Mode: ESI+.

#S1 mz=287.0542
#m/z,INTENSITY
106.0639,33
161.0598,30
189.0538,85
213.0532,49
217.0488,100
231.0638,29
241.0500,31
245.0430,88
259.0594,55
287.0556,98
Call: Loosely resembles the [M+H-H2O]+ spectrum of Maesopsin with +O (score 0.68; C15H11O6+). Mass differences fit C2H2O to 245.0430, C2H2O3 to 213.0532. Low-mass fragments fit 106.0639 C7H8N+. RT = 189 s

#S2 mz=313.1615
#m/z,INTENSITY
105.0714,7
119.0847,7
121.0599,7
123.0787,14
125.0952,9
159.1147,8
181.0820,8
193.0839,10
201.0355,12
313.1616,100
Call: Low-mass fragments fit 119.0847 C9H11+. RT = 206 s

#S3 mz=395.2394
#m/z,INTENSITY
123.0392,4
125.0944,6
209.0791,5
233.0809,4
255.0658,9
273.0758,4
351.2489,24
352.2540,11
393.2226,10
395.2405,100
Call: Mass differences fit CO2 to 351.2489. RT = 208 s

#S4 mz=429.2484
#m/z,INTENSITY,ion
121.1001,25,C9H13+
125.0948,22,C8H13O+
127.0737,13,C7H11O2+
127.1117,17,C8H15O+
133.0990,18,C10H13+
135.1161,21,C10H15+
145.0995,16,C11H13+
163.1112,100,C11H15O+
164.1145,17,
427.2670,15,
Call: Best ion formula, uncertain: C22H37O8+. Estimated probability 0.57. RT = 218 s

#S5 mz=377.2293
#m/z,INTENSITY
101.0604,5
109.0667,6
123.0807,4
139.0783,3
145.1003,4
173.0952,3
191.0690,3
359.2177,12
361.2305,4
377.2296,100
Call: Mass differences fit H2O to 359.2177. Low-mass fragments fit 145.1003 C11H13+. RT = 225 s

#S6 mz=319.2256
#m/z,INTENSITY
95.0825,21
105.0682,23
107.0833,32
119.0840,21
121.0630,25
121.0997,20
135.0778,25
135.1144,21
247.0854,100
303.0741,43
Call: The ion is C20H31O3+. Much of the strong signal is not assigned to this ion. RT = 225 s

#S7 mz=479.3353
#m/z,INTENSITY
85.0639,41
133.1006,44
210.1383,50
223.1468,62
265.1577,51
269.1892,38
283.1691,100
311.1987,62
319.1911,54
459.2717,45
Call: Best ion formula, uncertain: C28H47O6+. RT = 226 s

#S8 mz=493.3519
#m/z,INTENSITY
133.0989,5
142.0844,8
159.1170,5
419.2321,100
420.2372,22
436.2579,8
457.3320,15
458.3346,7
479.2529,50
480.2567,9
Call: Best ion formula, uncertain: C29H49O6+. Much of the strong signal is not assigned to this ion. RT = 231 s

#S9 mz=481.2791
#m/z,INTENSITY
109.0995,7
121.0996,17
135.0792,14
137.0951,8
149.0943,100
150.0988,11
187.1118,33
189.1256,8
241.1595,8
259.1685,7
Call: Low-mass fragments fit 121.0996 C9H13+. RT = 232 s

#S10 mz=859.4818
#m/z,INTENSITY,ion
137.0569,8,
156.1016,10,C8H14NO2+
209.0814,6,C12H9N4+
251.1964,6,C12H23N6+
295.1755,14,
408.2572,10,
423.2371,6,
453.2404,14,
673.4029,9,
859.4816,100,precursor
Call: [M+H]+ of C44H62N10O8; a weak lead is Malpinin A, CC=C(NC(=O)C(Cc1ccccc1)NC(=O)C(CC(C)C)NC(=O)C(CCCNC(=N)N)NC(=O)C(CC(C)C)NC(C)=O)C(=O)NC(Cc1c[nH]c2ccccc12)C(=O)O or something close to it. A better scan would help confirm this. Estimated probability 0.52. RT = 233 s.
Possible structures for C44H62N10O8 [M+H]+ (probability): Malpinin A, CC=C(NC(=O)C(Cc1ccccc1)NC(=O)C(CC(C)C)NC(=O)C(CCCNC(=N)N)NC(=O)C(CC(C)C)NC(C)=O)C(=O)NC(Cc1c[nH]c2ccccc12)C(=O)O (0.35) | none of these (0.65)

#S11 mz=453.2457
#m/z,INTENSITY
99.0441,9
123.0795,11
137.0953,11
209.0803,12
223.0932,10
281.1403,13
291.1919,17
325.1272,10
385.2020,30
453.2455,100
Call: Mass differences fit C6H10O5 to 291.1919. Low-mass fragments fit 99.0441 C5H7O2+. RT = 234 s

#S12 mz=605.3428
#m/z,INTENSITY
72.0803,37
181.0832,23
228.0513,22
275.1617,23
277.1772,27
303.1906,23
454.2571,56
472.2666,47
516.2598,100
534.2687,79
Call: Low-mass fragments fit 72.0803 C4H10N+. RT = 236 s

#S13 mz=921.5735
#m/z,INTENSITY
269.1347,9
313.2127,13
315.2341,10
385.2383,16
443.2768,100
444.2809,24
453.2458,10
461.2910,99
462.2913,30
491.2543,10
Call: Possibly a dimer of the ion at 461.2910. RT = 237 s

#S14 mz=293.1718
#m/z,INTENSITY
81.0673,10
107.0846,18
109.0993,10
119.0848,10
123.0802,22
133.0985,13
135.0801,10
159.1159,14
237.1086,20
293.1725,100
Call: Mass differences fit C4H8 to 237.1086. Low-mass fragments fit 123.0802 C8H11O+, 107.0846 C8H11+. RT = 242 s

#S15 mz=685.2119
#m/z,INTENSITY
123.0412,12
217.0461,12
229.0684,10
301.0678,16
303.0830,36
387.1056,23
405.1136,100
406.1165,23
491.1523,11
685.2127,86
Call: Formula candidates: C38H34N2NaO9+ 0.18. RT = 253 s

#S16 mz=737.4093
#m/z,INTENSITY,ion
127.0366,18,
145.0476,20,C6H9O4+
253.1951,26,
271.2049,100,C19H27O+
272.2074,21,
355.2646,26,
395.2947,12,C20H43O7+
413.3034,50,C27H41O3+
414.3065,14,
431.3148,43,C27H43O4+
Call: C39H61O13+; most likely C39H60O13 as [M+H]+. No structure assigned. Estimated probability 0.71. RT = 257 s

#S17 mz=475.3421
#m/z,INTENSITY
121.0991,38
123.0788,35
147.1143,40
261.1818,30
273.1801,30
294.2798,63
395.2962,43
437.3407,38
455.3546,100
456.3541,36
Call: Unknown. RT = 257 s

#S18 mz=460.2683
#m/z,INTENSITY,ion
161.0956,43,C11H13O+
171.1154,26,C13H15+
173.0950,34,C12H13O+
191.1051,83,C12H15O2+
213.1623,22,C16H21+
225.1617,49,C17H21+
229.1201,25,C15H17O2+
267.1727,52,C19H23O+
283.1666,23,C19H23O2+
285.1835,100,C19H25O2+
Call: Best ion formula, uncertain: C26H38NO6+. Estimated probability 0.81. RT = 261 s.
Possible structures for C26H37NO6 [M+H]+ (probability): CCOC(=O)C1(C(N)=O)OC12CCC1C3CC=C4CC(OC(C)=O)CCC4(C)C3CCC12C (0.14) | CC(=O)OCC1(C(N)=O)OC12CCC1C3CC=C4CC(OC(C)=O)CCC4(C)C3CCC12C (0.13) | none of these (0.73)

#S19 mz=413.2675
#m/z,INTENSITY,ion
107.0845,16,C8H11+
119.0842,55,C9H11+
143.0829,15,
161.0950,22,C11H13O+
173.0945,14,C12H13O+
191.1052,58,C12H15O2+
225.1615,18,C17H21+
285.1851,100,
286.1858,25,
411.2104,15,
Call: Best ion formula, uncertain: C26H37O4+. Estimated probability 0.57. RT = 263 s

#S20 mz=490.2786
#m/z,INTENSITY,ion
118.0305,63,
119.0841,46,C9H11+
182.0438,44,C8H8NO4+
189.1620,98,C14H21+
200.0542,52,C8H10NO5+
214.0700,94,C9H12NO5+
326.0485,79,
400.2472,69,C24H34NO4+ loss of C3H6O3
472.2677,50,C27H38NO6+ loss of H2O
488.2641,100,
Call: Best ion formula, uncertain: C27H40NO7+. Estimated probability 0.84. RT = 265 s

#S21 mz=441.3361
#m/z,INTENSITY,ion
135.1158,34,C10H15+
147.1161,30,C11H15+
149.1314,45,C11H17+
159.1148,37,C12H15+
173.1306,30,C13H17+
199.1484,32,
225.1605,34,C17H21+
423.3255,100,
424.3283,36,
441.3388,37,
Call: The ion is C29H45O3+. Estimated probability 0.94. RT = 279 s

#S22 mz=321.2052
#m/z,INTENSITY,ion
93.0684,21,C7H9+
105.0680,17,C8H9+
119.0850,19,C9H11+
121.0991,38,
131.0867,17,
133.0999,18,C10H13+
135.0797,19,C9H11O+
135.1156,19,C10H15+
149.0948,100,C10H13O+
161.0940,17,C11H13O+
Call: C19H29O4+; most likely C19H28O4 as [M+H]+. No structure assigned. Estimated probability 0.81. RT = 284 s

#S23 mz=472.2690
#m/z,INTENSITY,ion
110.0222,33,C5H4NO2+
126.0531,49,C6H8NO2+
168.0641,100,C8H10NO3+
182.0438,45,C8H8NO4+
200.0536,64,C8H10NO5+
210.1112,62,C11H16NO3+
214.0701,76,C9H12NO5+
256.1172,79,C12H18NO5+
271.2058,33,
454.2592,40,
Call: Best ion formula, uncertain: C27H38NO6+. Estimated probability 0.53. RT = 287 s

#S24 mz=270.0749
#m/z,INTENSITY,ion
123.0803,6,
162.0179,8,
196.0748,9,C13H10NO+ loss of C2H2O3
214.0840,6,C13H12NO2+ loss of C2O2
224.0704,11,
225.0753,5,
242.0795,28,C14H12NO3+ loss of CO
252.0661,14,
255.0505,30,C14H9NO4+•
270.0758,100,precursor
Call: C15H12NO4+; most likely C15H11NO4 as [M+H]+. No structure assigned. Estimated probability 0.84. RT = 289 s.
Possible structures for C15H11NO4 [M+H]+ (probability): Cc1ccc(O)c2c1C(=O)c1c(O)ccc(N)c1C2=O (in silico) (0.06) | 1,5,6-trihydroxy-10-imino-2-methylanthracen-9-one, Cc1ccc2c(c1O)C(=O)c1ccc(O)c(O)c1C2=N (0.05) | none of these (0.89)

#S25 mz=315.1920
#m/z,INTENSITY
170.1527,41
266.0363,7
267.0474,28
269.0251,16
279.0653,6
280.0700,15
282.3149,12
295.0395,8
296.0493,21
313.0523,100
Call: The ion is C18H28NaO3+. This ion alone may not settle the call. Much of the strong signal is not assigned to this ion. RT = 291 s

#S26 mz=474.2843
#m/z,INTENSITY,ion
173.0961,29,
182.0804,31,C9H12NO3+
205.1199,33,C13H17O2+
210.0749,31,C10H12NO4+
210.1123,30,
225.1606,37,C17H21+
228.0862,100,C10H14NO5+
256.1166,37,C12H18NO5+
284.1126,85,
299.2004,29,
Call: Best ion formula, uncertain: C27H40NO6+. Estimated probability 0.59. RT = 294 s

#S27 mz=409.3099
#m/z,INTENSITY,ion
95.0837,20,C7H11+
107.0841,74,C8H11+
121.1005,22,C9H13+
159.1153,21,C12H15+
173.1322,21,C13H17+
245.1532,30,C16H21O2+
339.2321,100,
340.2340,34,
353.2477,19,
409.3097,35,precursor
Call: Best ion formula, uncertain: C28H41O2+. Estimated probability 0.57. RT = 302 s

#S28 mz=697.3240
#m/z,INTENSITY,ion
123.0390,27,
271.1323,64,C17H19O3+
283.1303,34,C18H19O3+
301.1427,100,C18H21O4+
302.1461,36,
325.1417,52,C20H21O4+
337.1436,33,
367.1529,29,C22H23O5+
403.1740,43,C22H27O7+
421.1877,36,
Call: [M+H]+ of C38H48O12; best candidate, uncertain: Stromemycin, CCCC=CC=CCCc1cc(OC(=O)c2c(CCC=CC=CCCC)cc(O)c(C3OC(CO)C(O)C(O)C3O)c2O)cc(O)c1C(=O)O. Estimated probability 0.57. RT = 308 s.
Possible structures for C38H48O12 [M+H]+ (probability): Stromemycin, CCCC=CC=CCCc1cc(OC(=O)c2c(CCC=CC=CCCC)cc(O)c(C3OC(CO)C(O)C(O)C3O)c2O)cc(O)c1C(=O)O (0.57) | CCCC=CC=CCCc1cc(C(=O)O)c(O)cc1OC(=O)c1c(CCC=CC=CCCC)cc(O)c(C2OC(CO)C(O)C(O)C2O)c1O (0.04) | none of these (0.39)

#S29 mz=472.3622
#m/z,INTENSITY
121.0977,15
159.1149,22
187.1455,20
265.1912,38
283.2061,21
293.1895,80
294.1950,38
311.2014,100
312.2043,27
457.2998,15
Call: Best ion formula, uncertain: C26H50NO6+. This ion alone may not settle the call. Much of the strong signal is not assigned to this ion. RT = 312 s

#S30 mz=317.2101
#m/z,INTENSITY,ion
91.0526,5,C7H7+
116.0602,4,
121.1007,8,C9H13+
131.0838,10,C10H11+
135.0800,13,C9H11O+
149.0946,100,C10H13O+
150.0970,10,
187.1109,15,C13H15O+
189.1263,6,C13H17O+
241.1587,5,
Call: C20H29O3+; most likely C20H28O3 as [M+H]+. No structure assigned. Estimated probability 0.72. RT = 318 s

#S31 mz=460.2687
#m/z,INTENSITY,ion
121.0996,37,C9H13+
163.1464,43,C12H19+
182.0437,56,C8H8NO4+
200.0544,75,C8H10NO5+
201.1636,80,
203.1782,41,C15H23+
228.0495,35,C9H10NO6+
228.0843,33,C10H14NO5+
241.1924,41,C18H25+
442.2594,100,
Call: C26H38NO6+; most likely C26H37NO6 as [M+H]+. No structure assigned. Estimated probability 0.77. RT = 326 s.
Possible structures for C26H37NO6 [M+H]+ (probability): CC=C(C)C1C=CC2CC(C)CC(C)C2C1C(O)=C1C(=O)NC(CC(C)(O)C(=O)OC)C1=O (0.10) | none of these (0.90)

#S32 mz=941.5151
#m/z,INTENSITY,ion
123.0408,7,
181.0833,6,C10H13O3+
250.0313,32,
268.0430,15,C11H10NO7+
442.2635,13,
460.2712,10,C19H42NO11+
464.2374,8,
482.2516,100,
483.2526,24,
484.2591,7,
Call: Best ion formula, uncertain: C52H74N2NaO12+. This ion alone may not settle the call. Estimated probability 0.85. RT = 334 s

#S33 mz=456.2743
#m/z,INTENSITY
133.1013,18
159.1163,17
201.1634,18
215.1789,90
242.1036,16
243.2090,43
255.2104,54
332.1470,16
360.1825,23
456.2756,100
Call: Low-mass fragments fit 159.1163 C12H15+. RT = 341 s

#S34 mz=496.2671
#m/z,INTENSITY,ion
193.0804,12,
195.0981,11,C9H16NaO3+
204.0253,12,C8H7NNaO4+
232.0193,14,C9H7NNaO5+
250.0310,100,
268.0421,46,
392.2231,16,
450.2596,14,C26H37NNaO4+ loss of CH2O2
478.2589,17,
496.2657,37,precursor
Call: C27H39NNaO6+; most likely C27H39NO6 as [M+Na]+. No structure assigned. This ion alone may not settle the call. Estimated probability 0.75. RT = 344 s

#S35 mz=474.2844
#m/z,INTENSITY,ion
121.0995,47,C9H13+
181.0989,50,C14H13+
200.0547,67,C8H10NO5+
211.0760,85,
215.1777,63,C16H23+
217.1933,40,C16H25+
227.1067,40,
255.0993,100,C16H15O3+
255.2100,59,C19H27+
456.2737,78,C27H38NO5+ loss of H2O
Call: C27H40NO6+; most likely C27H39NO6 as [M+H]+. No structure assigned. Estimated probability 0.76. RT = 381 s

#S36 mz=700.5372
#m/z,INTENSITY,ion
244.2265,12,C14H30NO2+
259.2415,16,C19H31+
263.0907,11,C14H15O5+
276.2677,100,C19H34N+
277.2697,20,
279.0865,10,
294.2781,11,C19H36NO+
307.0801,14,
340.2855,14,
502.4629,17,
Call: Probably HexCer 33:2;O3, C39H73NO9, as [M+H]+. A better scan would help confirm this. Estimated probability 0.85. RT = 405 s

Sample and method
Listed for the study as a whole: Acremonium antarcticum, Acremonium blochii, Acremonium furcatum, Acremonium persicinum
MS platform: impact HD
Preparation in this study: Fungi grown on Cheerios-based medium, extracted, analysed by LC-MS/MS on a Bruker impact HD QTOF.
Method: LC-MS/MS, Bruker impact HD
Medium: Cheerios-based medium
Study: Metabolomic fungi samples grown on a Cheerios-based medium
